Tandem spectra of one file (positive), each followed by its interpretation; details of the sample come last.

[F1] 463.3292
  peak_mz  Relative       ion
 351.2670      1000 C25H35O+
 350.2577       423 C25H34O+•
 445.5238       395
 352.2607       136
 446.3397       103
 376.4335        62
 447.5139        57
Result: [M+H]+ of C30H42N2O2; a weak lead is 1,4-bis(octylamino)anthracene-9,10-dione, CCCCCCCCNc1ccc(NCCCCCCCC)c2c1C(=O)c1ccccc1C2=O or something close to it. Class: Anthracenes. This scan alone may not settle the call. Elutes at 3158 s.
Possible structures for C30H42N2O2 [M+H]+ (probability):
  1,4-bis(octylamino)anthracene-9,10-dione, CCCCCCCCNc1ccc(NCCCCCCCC)c2c1C(=O)c1ccccc1C2=O, p=23%
  1,4-bis(2-ethylhexylamino)anthracene-9,10-dione, CCCCC(CC)CNc1ccc(NCC(CC)CCCC)c2c1C(=O)c1ccccc1C2=O, p=23%
  not listed, p=54%

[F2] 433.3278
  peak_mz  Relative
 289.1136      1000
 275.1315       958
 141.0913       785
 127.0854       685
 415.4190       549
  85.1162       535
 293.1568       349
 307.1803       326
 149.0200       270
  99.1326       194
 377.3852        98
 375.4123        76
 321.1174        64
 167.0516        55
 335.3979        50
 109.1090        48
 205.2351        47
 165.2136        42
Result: Ion formula C27H45O4+; adduct and structure open. This scan alone may not settle the call. Much of the strong signal is not assigned to this ion. Elutes at 3169 s.

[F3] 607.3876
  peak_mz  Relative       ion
 495.2632      1000 C30H40O4P+
 551.3260       591 C34H48O4P+ (loss of C4H8)
 607.3882       109 precursor
 439.2010        95 C26H32O4P+
Result: C38H56O4P+; most likely C38H55O4P as [M+H]+. No structure assigned. Elutes at 3169 s.
Possible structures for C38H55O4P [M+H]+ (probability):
  CC(C)(C)c1ccc(OP(=O)(Oc2ccc(C(C)(C)C)cc2C(C)(C)C)Oc2ccc(C(C)(C)C)cc2C(C)(C)C)cc1 (in silico), p=16%
  (2-tert-butylphenyl) bis(2,4-ditert-butylphenyl) phosphate, CC(C)(C)c1ccc(OP(=O)(Oc2ccccc2C(C)(C)C)Oc2ccc(C(C)(C)C)cc2C(C)(C)C)c(C(C)(C)C)c1, p=4%
  not listed, p=80%

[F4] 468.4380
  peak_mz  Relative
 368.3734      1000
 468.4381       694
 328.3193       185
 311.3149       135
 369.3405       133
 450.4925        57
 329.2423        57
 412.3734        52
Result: Ion formula C29H58NO3+; adduct and structure open. This scan alone may not settle the call. Much of the strong signal is not assigned to this ion. Elutes at 3173 s.

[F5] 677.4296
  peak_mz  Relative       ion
 621.3673      1000 C38H54O5P+ (loss of C4H8)
 565.3051       684 C34H46O5P+
 677.4293       497 precursor
 415.2014       245 C24H32O4P+
 659.4187       228 C42H60O4P+ (loss of H2O)
 603.3565       218 C38H52O4P+ (loss of C4H10O)
 547.2944       167 C34H44O4P+
 471.2636       158 C28H40O4P+
 509.2424       110 C30H38O5P+
 491.2325        70 C30H36O4P+
 551.3265        49 C34H48O4P+
 203.1421        43 C14H19O+
Result: Ion formula probably C42H62O5P+. Elutes at 3193 s.

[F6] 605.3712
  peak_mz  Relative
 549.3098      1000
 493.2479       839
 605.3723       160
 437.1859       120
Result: Ranked ion formulas (unconfirmed): C27H57O14+ 0.46; C38H54O4P+ 0.44. Neutral losses: C4H8 to 549.3098. Elutes at 3199 s.

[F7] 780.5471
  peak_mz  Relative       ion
 146.9811      1000 C2H5NaO4P+
 597.4818       646
 575.5003       500
 184.0725       301
 721.4742       101 C39H71NaO8P+ (loss of C3H9N)
Result: C42H80NNaO8P+; most likely C42H80NO8P as [M+Na]+. No structure assigned. Elutes at 3201 s.

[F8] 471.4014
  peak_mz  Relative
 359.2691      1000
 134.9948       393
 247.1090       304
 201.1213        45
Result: Ion formula C28H55O5+; adduct and structure open. This scan alone may not settle the call. Much of the strong signal is not assigned to this ion. Elutes at 3207 s.

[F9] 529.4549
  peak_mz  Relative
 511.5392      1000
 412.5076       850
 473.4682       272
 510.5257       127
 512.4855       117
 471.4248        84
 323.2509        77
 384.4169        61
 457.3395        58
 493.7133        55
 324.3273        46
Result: Ion formula probably C30H61N2O5+. Another ion of the same compound would help confirm this. Much of the strong signal is not assigned to this ion. Elutes at 3209 s.

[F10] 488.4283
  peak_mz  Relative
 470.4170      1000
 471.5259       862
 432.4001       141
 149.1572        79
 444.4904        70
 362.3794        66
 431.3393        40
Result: Tentatively the lipid Cer 28:0;O4 (C28H57NO5, [M+H]+). Elutes at 3210 s.

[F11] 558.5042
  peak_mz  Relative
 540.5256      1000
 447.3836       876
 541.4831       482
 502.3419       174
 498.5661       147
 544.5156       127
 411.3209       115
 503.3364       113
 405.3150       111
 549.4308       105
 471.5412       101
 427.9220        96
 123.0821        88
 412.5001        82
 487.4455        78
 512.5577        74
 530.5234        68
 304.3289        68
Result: Ion formula probably C33H68NO5+. This scan alone may not settle the call. Elutes at 3215 s.

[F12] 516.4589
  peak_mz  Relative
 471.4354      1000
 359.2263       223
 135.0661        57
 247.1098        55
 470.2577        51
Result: Ion formula probably C30H62NO5+. This scan alone may not settle the call. Much of the strong signal is not assigned to this ion. Elutes at 3217 s.

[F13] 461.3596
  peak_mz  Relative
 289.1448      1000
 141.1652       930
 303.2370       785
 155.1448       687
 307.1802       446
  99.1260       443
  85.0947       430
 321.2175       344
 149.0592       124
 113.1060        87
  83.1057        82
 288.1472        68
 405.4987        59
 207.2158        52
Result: Ion formula C29H49O4+; adduct and structure open. This scan alone may not settle the call. Much of the strong signal is not assigned to this ion. Elutes at 3225 s.

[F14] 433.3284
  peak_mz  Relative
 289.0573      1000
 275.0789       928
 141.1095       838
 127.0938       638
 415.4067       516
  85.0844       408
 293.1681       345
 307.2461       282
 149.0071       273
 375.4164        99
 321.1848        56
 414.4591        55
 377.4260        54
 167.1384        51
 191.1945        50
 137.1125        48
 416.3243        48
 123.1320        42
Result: Ion formula C27H45O4+; adduct and structure open. This scan alone may not settle the call. Much of the strong signal is not assigned to this ion. Elutes at 3230 s.

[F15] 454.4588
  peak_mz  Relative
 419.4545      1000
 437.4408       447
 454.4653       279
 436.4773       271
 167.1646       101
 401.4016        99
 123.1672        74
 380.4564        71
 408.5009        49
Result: Ion formula probably C29H60NO2+. This scan alone may not settle the call. Much of the strong signal is not assigned to this ion. Elutes at 3231 s.

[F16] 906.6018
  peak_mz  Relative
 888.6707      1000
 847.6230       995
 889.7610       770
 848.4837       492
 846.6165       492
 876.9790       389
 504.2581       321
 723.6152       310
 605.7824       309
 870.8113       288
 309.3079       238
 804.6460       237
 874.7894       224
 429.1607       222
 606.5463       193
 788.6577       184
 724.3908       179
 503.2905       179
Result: Ion formula probably C47H89NO13P+. This scan alone may not settle the call. Much of the strong signal is not assigned to this ion. Elutes at 3245 s.

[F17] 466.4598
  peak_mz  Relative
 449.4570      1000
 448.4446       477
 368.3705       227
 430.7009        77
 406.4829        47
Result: Ion formula probably C30H60NO2+. Elutes at 3254 s.

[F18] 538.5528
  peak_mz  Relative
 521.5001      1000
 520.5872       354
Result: Ion formula probably C35H72NO2+. Elutes at 3259 s.

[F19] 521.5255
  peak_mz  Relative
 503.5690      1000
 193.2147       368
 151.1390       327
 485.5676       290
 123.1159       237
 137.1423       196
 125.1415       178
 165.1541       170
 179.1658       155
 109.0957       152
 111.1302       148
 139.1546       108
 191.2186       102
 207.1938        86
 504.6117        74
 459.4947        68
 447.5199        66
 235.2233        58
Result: Ion formula probably C35H69O2+. This scan alone may not settle the call. Much of the strong signal is not assigned to this ion. Elutes at 3264 s.

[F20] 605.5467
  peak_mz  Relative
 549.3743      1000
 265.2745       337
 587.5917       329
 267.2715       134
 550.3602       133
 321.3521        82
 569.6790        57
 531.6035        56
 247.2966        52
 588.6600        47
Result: Ion formula C39H73O4+; adduct and structure open. This scan alone may not settle the call. Elutes at 3267 s.

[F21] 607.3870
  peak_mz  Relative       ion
 495.2632      1000 C30H40O4P+
 439.2010       543 C26H32O4P+
 551.3262       298 C34H48O4P+ (loss of C4H8)
 383.1384        89 C22H24O4P+
Result: C38H56O4P+; most likely C38H55O4P as [M+H]+. No structure assigned. Class: Organic phosphoric acids and derivatives. Elutes at 3274 s.
Possible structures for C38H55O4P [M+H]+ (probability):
  CC(C)(C)c1ccc(OP(=O)(Oc2ccc(C(C)(C)C)cc2C(C)(C)C)Oc2ccc(C(C)(C)C)cc2C(C)(C)C)cc1 (in silico), p=16%
  (2-tert-butylphenyl) bis(2,4-ditert-butylphenyl) phosphate, CC(C)(C)c1ccc(OP(=O)(Oc2ccccc2C(C)(C)C)Oc2ccc(C(C)(C)C)cc2C(C)(C)C)c(C(C)(C)C)c1, p=4%
  not listed, p=80%

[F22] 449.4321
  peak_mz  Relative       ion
 113.0590      1000 C6H9O2+
 109.1005       939  C8H13+
 123.1162       770  C9H15+
 137.1318       729 C10H17+
 151.1474       529 C11H19+
  95.0847       525  C7H11+
 155.1059       365 C9H15O2+
 137.0954       349 C9H13O+
 123.0797       302 C8H11O+
  97.1004       293  C7H13+
 151.1109       289 C10H15O+
 127.0746       266 C7H11O2+
 165.1631       260 C12H21+
 179.1422       259 C12H19O+
 449.4319       233 precursor
 111.1160       231  C8H15+
 149.0225       220
 165.1265       201 C11H17O+
Result: Ion formula probably C30H57O2+. This scan alone may not settle the call. Elutes at 3275 s.

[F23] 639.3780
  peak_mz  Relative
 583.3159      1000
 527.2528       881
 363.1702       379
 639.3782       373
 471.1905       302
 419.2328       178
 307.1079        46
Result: Ranked ion formulas (unconfirmed): C38H56O6P+ 0.21. Neutral losses: C4H8 to 583.3159. Elutes at 3282 s.

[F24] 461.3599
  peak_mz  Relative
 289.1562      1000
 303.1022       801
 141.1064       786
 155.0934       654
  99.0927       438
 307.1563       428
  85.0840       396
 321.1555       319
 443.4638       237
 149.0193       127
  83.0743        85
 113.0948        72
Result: Ion formula C29H49O4+; adduct and structure open. This scan alone may not settle the call. Much of the strong signal is not assigned to this ion. Elutes at 3285 s.

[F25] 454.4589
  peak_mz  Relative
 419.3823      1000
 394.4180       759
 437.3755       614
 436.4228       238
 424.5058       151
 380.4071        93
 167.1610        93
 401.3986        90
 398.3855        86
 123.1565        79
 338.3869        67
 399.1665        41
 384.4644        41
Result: Ion formula probably C29H60NO2+. Much of the strong signal is not assigned to this ion. Elutes at 3292 s.

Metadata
Organism or sample type: Homo sapiens
Acquired on: LTQ Orbitrap Velos
Study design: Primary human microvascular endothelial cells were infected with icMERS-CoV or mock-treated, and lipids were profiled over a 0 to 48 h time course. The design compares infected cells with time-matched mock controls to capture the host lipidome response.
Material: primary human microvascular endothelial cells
Treatment: icMERS-CoV infection
Time: 48 h
Method: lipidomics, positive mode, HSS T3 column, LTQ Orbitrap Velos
Extract: MPLEx chloroform phase (lipids)
Study: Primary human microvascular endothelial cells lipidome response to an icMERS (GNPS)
Tags: omics, lipidomics, MERS-CoV
